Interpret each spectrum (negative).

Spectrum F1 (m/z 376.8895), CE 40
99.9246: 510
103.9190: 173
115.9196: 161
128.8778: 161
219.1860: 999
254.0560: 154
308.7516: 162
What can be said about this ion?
Likely inorganic or metal-containing ion. tR 1.6 min.

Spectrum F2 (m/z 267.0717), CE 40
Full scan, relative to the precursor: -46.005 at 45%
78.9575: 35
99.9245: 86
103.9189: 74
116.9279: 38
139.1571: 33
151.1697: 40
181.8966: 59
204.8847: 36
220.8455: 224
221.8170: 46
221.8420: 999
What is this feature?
Likely inorganic or metal-containing ion. tR 1.6 min.

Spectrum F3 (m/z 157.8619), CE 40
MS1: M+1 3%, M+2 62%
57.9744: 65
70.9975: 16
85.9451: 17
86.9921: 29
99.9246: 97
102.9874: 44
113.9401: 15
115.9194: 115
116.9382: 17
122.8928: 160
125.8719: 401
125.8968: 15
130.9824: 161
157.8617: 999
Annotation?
Likely inorganic or metal-containing ion. tR 1.6 min.

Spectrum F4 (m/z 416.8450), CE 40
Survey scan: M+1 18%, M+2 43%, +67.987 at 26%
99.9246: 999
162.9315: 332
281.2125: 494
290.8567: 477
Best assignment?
Likely inorganic or metal-containing ion. tR 1.6 min.

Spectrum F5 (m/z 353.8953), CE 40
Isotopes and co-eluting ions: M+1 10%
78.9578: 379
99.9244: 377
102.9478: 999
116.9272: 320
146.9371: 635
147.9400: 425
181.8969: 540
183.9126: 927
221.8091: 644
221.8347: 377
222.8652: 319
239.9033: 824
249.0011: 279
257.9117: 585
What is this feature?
Likely inorganic or metal-containing ion. tR 1.6 min.

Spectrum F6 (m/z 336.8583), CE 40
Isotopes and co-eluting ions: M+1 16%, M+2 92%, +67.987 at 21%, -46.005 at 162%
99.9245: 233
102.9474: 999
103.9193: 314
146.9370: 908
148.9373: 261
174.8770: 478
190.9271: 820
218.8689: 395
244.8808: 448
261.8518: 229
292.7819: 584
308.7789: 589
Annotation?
Likely inorganic or metal-containing ion. tR 1.6 min.

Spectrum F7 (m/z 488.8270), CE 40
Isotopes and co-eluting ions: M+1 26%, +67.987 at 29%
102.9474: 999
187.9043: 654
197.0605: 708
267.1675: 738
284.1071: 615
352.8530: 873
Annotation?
Likely inorganic or metal-containing ion. This scan alone may not settle the call. tR 1.6 min.

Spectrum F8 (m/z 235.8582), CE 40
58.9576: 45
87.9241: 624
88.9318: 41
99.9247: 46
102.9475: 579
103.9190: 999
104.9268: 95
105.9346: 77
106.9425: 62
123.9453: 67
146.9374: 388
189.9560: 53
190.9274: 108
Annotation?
Likely inorganic or metal-containing ion. The spectrum may be mixed. tR 1.6 min.

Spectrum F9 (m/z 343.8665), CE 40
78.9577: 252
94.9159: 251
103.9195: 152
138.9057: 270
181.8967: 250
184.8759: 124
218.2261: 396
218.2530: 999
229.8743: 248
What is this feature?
Likely inorganic or metal-containing ion. tR 1.6 min.

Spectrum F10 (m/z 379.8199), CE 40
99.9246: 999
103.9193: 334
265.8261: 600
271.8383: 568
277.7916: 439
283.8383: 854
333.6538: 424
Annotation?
Likely inorganic or metal-containing ion. The spectrum may be mixed. tR 1.6 min.

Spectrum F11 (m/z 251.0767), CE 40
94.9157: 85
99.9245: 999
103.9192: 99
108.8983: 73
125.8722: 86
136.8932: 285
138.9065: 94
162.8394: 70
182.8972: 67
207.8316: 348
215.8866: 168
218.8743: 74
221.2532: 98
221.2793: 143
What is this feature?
Likely inorganic or metal-containing ion. The spectrum may be mixed. tR 1.6 min.

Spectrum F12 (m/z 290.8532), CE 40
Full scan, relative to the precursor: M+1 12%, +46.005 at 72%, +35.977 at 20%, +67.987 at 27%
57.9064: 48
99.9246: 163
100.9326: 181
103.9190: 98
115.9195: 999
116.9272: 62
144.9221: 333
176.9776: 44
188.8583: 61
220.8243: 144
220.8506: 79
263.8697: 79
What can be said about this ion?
Likely inorganic or metal-containing ion. tR 1.6 min.

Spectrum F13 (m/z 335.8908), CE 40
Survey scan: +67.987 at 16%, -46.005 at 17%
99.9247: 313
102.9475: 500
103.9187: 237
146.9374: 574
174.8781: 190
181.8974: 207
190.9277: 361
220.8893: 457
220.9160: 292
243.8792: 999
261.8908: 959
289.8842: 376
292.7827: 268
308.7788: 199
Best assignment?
Likely inorganic or metal-containing ion. tR 1.6 min.

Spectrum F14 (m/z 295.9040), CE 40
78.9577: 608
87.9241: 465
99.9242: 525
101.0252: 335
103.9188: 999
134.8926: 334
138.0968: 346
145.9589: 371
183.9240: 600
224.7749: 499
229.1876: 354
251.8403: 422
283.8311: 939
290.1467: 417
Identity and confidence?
Likely inorganic or metal-containing ion. The spectrum may be mixed. tR 1.6 min.

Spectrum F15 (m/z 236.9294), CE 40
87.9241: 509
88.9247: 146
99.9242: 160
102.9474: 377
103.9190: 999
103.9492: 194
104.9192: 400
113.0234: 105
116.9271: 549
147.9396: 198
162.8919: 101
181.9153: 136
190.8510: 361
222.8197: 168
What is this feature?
Likely inorganic or metal-containing ion. tR 1.6 min.

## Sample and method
Sample origin: Edwardsiella tarda
Instrument: Agilent 6470A
Preparation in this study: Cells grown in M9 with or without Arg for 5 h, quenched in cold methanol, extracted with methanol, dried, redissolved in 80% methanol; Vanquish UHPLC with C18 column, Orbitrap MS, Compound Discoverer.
Sample: treatment: control (no arginine); medium: M9 minimal medium; material: Bacterial cells; strain: ATCC 15947; time: 5 h
Study: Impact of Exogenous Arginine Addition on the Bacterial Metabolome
